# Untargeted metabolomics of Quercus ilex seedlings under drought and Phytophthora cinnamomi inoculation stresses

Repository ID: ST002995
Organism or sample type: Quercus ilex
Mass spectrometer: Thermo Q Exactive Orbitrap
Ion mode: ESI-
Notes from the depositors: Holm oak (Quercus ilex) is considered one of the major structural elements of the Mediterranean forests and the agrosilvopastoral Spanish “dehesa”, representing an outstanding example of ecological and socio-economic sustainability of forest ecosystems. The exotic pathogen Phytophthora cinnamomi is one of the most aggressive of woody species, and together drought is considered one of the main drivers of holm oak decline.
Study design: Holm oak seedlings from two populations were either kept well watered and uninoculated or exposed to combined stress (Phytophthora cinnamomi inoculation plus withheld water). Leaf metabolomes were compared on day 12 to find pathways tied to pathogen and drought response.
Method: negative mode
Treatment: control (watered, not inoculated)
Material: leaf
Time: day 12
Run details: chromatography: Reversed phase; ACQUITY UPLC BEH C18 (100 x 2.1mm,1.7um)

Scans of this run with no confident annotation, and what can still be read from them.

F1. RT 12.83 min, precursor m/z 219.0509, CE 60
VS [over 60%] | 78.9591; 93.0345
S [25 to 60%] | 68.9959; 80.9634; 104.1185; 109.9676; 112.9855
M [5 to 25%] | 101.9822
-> Tentative composition C8H11O7-. Some main peaks are unassigned, so the spectrum may be mixed.

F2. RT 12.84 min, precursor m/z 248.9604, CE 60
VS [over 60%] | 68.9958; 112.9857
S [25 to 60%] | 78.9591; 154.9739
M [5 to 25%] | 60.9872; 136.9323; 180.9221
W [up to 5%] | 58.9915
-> Reads as inorganic or metal-containing ion. (p = 0.80)

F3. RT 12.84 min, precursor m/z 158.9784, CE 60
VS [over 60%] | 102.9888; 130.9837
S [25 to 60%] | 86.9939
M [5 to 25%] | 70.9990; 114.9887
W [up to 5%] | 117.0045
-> Reads as magnesium adduct ion (MgC3H3O6-). (p = 0.86)

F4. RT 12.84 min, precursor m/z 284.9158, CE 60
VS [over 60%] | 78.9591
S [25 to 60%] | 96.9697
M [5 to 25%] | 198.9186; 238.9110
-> Reads as inorganic or metal-containing ion. (p = 0.80)

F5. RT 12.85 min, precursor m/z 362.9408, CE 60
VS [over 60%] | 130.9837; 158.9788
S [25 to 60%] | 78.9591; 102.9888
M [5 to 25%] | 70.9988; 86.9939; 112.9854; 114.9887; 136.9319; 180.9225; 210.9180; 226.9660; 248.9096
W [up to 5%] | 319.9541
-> Reads as inorganic or metal-containing ion. (p = 0.80)

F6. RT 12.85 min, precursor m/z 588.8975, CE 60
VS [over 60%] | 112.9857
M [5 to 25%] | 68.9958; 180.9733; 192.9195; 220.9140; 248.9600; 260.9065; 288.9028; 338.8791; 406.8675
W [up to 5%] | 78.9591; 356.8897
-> Reads as inorganic or metal-containing ion. (p = 0.80)

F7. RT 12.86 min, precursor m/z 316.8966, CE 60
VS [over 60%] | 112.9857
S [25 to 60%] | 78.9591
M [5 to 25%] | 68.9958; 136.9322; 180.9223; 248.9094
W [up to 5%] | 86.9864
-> Reads as inorganic or metal-containing ion. (p = 0.80) The spectrum may be mixed.

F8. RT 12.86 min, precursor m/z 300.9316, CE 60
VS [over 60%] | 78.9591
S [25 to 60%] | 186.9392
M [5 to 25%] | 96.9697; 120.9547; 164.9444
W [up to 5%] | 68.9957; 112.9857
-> Reads as inorganic or metal-containing ion. (p = 0.80)
